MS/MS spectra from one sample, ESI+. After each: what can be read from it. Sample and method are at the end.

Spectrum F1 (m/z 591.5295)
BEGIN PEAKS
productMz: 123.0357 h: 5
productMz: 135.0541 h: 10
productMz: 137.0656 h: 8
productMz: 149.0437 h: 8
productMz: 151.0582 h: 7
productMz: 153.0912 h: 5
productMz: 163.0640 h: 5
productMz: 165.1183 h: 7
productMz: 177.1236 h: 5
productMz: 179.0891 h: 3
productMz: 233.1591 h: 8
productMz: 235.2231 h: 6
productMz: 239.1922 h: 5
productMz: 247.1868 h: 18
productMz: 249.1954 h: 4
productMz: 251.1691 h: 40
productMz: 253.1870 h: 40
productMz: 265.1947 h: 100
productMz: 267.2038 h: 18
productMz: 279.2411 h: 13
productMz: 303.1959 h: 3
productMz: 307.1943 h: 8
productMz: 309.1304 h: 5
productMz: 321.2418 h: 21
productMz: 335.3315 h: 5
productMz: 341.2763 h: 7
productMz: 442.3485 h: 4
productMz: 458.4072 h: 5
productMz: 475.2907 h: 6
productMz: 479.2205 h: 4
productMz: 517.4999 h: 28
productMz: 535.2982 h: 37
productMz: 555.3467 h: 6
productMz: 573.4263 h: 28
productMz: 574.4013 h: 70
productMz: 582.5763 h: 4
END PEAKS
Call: The ion is C38H71O4+. This scan alone may not settle the call. Eluted at 1634 s.

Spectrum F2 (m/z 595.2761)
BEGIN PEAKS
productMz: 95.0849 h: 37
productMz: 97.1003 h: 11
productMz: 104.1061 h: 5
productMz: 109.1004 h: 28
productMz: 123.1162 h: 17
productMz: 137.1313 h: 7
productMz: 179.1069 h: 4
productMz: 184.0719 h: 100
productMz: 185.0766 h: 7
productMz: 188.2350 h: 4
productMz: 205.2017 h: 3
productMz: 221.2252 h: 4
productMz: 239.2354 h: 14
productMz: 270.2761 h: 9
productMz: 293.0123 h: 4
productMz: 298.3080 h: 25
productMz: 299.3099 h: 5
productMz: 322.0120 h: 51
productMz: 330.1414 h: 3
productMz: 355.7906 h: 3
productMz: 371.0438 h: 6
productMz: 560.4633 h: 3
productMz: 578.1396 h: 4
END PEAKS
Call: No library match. No confident formula. Small ions: 137.1313 C10H17+, 123.1162 C9H15+, 109.1004 C8H13+, 104.1061 C5H14NO+, 97.1003 C7H13+, 95.0849 C7H11+. Eluted at 1663 s.

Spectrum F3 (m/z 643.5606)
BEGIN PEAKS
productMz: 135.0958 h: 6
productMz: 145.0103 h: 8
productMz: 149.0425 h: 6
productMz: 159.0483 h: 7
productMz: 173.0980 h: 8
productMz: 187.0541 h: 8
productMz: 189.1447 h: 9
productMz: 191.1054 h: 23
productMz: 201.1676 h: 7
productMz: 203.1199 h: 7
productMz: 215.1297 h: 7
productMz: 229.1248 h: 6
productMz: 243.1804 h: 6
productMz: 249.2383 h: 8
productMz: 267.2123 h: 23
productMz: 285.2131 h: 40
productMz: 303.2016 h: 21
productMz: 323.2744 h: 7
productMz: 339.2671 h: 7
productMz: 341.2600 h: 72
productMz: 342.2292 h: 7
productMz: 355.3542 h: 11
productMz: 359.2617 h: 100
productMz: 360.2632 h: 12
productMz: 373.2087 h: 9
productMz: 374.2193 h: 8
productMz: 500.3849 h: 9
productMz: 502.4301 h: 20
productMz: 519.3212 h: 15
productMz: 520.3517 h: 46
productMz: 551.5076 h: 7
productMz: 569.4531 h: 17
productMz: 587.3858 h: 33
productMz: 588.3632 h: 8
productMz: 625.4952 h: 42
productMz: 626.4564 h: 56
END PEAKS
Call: Tentative composition C42H75O4+. Much of the strong signal is not assigned to this ion. Eluted at 1733 s.

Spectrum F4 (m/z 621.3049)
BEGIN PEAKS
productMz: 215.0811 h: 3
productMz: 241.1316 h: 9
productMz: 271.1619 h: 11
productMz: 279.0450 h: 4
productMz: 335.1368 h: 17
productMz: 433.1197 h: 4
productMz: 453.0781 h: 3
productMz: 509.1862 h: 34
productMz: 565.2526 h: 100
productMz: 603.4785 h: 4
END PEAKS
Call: The ion is C33H51O7P2+. This scan alone may not settle the call. Eluted at 1628 s.

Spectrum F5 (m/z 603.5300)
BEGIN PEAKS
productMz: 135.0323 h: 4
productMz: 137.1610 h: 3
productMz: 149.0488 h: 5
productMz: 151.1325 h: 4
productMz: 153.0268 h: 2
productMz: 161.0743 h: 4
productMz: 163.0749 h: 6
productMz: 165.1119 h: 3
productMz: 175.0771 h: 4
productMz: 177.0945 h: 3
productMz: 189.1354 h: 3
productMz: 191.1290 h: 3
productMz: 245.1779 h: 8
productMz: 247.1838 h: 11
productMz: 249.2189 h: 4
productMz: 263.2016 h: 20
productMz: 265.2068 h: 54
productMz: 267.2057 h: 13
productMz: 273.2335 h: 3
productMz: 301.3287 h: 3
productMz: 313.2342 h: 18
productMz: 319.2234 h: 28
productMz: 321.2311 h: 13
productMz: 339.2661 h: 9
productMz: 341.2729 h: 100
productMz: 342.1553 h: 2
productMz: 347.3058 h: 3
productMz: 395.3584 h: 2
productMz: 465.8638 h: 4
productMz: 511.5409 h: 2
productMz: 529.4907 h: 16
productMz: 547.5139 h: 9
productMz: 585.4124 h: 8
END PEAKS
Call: Tentative composition C39H71O4+. Eluted at 1619 s.

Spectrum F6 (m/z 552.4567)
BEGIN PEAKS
productMz: 167.1055 h: 1
productMz: 184.0718 h: 1
productMz: 195.1366 h: 4 label: C12H19O2+
productMz: 225.1104 h: 1
productMz: 270.2767 h: 2 label: C17H36NO+
productMz: 281.1724 h: 3 label: C16H25O4+
productMz: 298.3081 h: 27 label: C19H40NO+
productMz: 316.3187 h: 2 label: C19H42NO2+
productMz: 324.2142 h: 2 label: C18H30NO4+
productMz: 342.2248 h: 7 label: C18H32NO5+
productMz: 534.4477 h: 11 label: C33H60NO4+ (loss of H2O)
productMz: 552.4579 h: 100 label: C33H62NO5+ precursor
END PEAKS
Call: Tentative composition C33H62NO5+. This scan alone may not settle the call. Estimated probability 0.77. Eluted at 1688 s.

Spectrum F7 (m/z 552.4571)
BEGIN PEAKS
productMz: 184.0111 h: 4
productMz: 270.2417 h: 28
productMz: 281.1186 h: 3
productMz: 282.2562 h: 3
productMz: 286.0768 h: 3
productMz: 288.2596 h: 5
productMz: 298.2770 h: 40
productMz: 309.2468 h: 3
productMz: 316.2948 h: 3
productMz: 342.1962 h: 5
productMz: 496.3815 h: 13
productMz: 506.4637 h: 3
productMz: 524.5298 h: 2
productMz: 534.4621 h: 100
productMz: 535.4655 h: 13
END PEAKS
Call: Tentative composition C33H62NO5+. This scan alone may not settle the call. Eluted at 1630 s.

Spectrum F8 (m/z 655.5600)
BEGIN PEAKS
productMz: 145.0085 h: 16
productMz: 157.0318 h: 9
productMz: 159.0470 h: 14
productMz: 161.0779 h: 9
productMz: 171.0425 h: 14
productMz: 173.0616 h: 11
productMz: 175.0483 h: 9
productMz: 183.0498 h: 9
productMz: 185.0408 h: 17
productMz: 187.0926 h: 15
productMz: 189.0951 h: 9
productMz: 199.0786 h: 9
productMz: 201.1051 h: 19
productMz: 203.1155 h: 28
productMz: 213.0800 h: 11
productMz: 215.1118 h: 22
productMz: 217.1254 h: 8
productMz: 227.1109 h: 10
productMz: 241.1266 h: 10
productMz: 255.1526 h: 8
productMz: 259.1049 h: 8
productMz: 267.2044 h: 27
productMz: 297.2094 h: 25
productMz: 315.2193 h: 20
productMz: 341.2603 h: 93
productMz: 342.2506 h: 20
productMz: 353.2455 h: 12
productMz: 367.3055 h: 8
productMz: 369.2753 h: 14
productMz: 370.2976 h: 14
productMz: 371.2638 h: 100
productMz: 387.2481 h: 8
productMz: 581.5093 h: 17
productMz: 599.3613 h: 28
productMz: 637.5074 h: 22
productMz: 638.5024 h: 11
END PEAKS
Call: The ion is C43H75O4+. This scan alone may not settle the call. Much of the strong signal is not assigned to this ion. Eluted at 1673 s.

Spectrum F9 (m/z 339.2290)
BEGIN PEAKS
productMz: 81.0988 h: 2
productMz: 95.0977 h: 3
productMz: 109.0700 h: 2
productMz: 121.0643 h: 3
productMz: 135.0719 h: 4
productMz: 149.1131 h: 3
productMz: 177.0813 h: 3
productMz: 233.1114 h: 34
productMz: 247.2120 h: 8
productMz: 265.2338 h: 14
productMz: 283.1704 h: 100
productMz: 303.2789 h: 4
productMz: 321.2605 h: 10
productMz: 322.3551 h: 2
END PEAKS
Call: The ion is C23H31O2+. This scan alone may not settle the call. Eluted at 1708 s.

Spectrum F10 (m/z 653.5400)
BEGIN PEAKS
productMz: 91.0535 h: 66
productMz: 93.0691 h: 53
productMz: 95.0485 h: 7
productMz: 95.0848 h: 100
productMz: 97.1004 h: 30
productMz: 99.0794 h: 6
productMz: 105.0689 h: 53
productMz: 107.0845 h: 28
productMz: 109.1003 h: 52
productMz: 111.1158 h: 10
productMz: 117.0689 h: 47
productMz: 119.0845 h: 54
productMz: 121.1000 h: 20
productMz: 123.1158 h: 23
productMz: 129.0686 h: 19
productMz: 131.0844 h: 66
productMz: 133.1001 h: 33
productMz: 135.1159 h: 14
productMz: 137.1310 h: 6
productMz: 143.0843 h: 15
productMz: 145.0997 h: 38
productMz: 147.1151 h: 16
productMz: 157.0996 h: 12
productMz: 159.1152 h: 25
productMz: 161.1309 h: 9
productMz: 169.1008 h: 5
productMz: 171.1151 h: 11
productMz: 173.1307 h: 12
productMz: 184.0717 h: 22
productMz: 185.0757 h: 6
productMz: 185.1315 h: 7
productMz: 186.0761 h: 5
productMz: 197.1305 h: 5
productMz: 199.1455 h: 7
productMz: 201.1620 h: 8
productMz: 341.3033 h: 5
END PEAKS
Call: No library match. Formula candidates: C38H73N2O6+, score 0.40. Small ions: 173.1307 C13H17+, 171.1151 C13H15+, 161.1309 C12H17+, 159.1152 C12H15+, 157.0996 C12H13+, 147.1151 C11H15+, 145.0997 C11H13+, 143.0843 C11H11+, 137.1310 C10H17+, 135.1159 C10H15+, 133.1001 C10H13+, 131.0844 C10H11+, 129.0686 C10H9+, 123.1158 C9H15+, 121.1000 C9H13+, 119.0845 C9H11+, 117.0689 C9H9+, 111.1158 C8H15+, 109.1003 C8H13+, 107.0845 C8H11+, 105.0689 C8H9+, 99.0794 C6H11O+, 97.1004 C7H13+, 95.0848 C7H11+, 95.0485 C6H7O+, 93.0691 C7H9+, 91.0535 C7H7+. Commonly read as 91.0535 (benzyl or tropylium), though other structures fit. Eluted at 1718 s.

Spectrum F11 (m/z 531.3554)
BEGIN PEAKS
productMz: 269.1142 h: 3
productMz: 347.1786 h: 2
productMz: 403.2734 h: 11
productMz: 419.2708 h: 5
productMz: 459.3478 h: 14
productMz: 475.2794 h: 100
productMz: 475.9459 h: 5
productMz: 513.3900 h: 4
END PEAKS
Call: Tentative composition C32H52O4P+. This scan alone may not settle the call. Much of the strong signal is not assigned to this ion. Eluted at 1710 s.

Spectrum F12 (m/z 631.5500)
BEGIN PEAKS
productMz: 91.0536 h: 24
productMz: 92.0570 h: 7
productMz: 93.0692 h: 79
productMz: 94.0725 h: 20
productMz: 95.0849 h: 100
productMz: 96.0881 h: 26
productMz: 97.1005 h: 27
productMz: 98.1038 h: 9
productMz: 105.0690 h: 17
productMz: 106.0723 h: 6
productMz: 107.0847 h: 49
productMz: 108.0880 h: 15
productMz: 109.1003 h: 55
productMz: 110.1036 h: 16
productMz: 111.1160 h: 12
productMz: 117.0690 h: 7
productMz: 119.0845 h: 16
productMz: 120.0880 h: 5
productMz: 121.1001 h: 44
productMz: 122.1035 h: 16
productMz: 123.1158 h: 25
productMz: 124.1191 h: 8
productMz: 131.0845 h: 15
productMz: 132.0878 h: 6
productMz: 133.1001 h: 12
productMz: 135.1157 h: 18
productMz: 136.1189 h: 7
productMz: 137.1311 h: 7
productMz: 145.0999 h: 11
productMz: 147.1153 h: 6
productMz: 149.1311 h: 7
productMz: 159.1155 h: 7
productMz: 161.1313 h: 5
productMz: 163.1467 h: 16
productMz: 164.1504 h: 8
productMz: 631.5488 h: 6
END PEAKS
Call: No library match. Formula candidates: C43H71N2O+, score 0.31. Small ions: 163.1467 C12H19+, 159.1155 C12H15+, 149.1311 C11H17+, 147.1153 C11H15+, 145.0999 C11H13+, 137.1311 C10H17+, 135.1157 C10H15+, 133.1001 C10H13+, 131.0845 C10H11+, 123.1158 C9H15+, 121.1001 C9H13+, 119.0845 C9H11+, 117.0690 C9H9+, 111.1160 C8H15+, 109.1003 C8H13+, 107.0847 C8H11+, 105.0690 C8H9+, 97.1005 C7H13+, 95.0849 C7H11+, 93.0692 C7H9+, 91.0536 C7H7+. Commonly read as 91.0536 (benzyl or tropylium), though other structures fit. Eluted at 1632 s.

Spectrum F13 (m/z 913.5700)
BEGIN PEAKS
productMz: 90.8808 h: 2
productMz: 130.8584 h: 2
productMz: 133.1779 h: 2
productMz: 184.0720 h: 4
productMz: 219.1711 h: 3
productMz: 222.2451 h: 2
productMz: 240.0698 h: 2
productMz: 265.0060 h: 4
productMz: 283.0168 h: 100 label: C6H13NaO9P+
productMz: 284.0200 h: 33
productMz: 285.0212 h: 17
productMz: 313.2528 h: 5
productMz: 341.3035 h: 5 label: C21H41O3+
productMz: 369.2766 h: 6 label: C25H37O2+
productMz: 379.7698 h: 2
productMz: 385.1400 h: 2
productMz: 445.1649 h: 2
productMz: 631.5499 h: 13
productMz: 653.5316 h: 4 label: C39H73O7+
productMz: 659.6298 h: 2
productMz: 664.2318 h: 2
productMz: 913.5624 h: 4 label: C47H87NaO13P+ precursor
END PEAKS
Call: C47H87NaO13P+; most likely C47H87O13P as [M+Na]+. No structure assigned. Likely class: Glycerophospholipids. Estimated probability 0.81. Eluted at 1658 s.

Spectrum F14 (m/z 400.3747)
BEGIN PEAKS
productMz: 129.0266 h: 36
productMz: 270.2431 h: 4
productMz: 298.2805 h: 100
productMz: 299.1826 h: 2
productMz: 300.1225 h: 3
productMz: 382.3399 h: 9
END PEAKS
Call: Tentative composition C24H50NO3+. Much of the strong signal is not assigned to this ion. Eluted at 1739 s.

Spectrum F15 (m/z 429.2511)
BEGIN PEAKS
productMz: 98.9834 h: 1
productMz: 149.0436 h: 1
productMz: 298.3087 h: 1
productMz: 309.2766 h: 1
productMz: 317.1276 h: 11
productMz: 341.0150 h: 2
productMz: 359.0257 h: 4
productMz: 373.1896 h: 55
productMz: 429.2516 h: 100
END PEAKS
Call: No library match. Formula candidates: C26H38O3P+, score 0.17. Losses from the precursor: C4H8 to 373.1896. Eluted at 1647 s.

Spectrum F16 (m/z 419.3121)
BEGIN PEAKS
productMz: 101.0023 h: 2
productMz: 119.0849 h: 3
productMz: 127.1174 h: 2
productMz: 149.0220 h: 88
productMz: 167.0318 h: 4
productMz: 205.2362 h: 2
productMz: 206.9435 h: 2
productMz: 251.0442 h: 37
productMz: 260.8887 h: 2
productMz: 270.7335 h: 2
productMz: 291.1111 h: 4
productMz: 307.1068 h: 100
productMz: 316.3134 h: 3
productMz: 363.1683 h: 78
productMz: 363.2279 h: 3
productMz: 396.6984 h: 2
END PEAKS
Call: C26H43O4+; most likely C26H42O4 as [M+H]+. No structure assigned. Much of the strong signal is not assigned to this ion. Eluted at 1699 s.

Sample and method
Species: Homo sapiens
Mass spectrometer: LTQ Orbitrap Velos
Preparation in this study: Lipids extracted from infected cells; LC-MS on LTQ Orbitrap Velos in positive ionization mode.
Run details: strain: 2B4; material: cells; dose: MOI 5; time: 36 h post-infection; method: lipidomics, positive ionization, LTQ Orbitrap Velos; treatment: mock infection
Study: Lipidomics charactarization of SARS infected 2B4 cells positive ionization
